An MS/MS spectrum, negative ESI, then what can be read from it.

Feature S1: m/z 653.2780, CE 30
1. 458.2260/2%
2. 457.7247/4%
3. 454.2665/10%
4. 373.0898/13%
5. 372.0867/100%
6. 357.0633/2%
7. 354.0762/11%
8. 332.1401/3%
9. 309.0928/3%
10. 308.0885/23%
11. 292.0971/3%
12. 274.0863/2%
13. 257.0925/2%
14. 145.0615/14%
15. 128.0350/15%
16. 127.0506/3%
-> Fragments with one fitting formula: 145.0615 C5H9N2O3-, 128.0350 C5H6NO3-.

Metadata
Organism listed for the study: Homo sapiens
Dataset: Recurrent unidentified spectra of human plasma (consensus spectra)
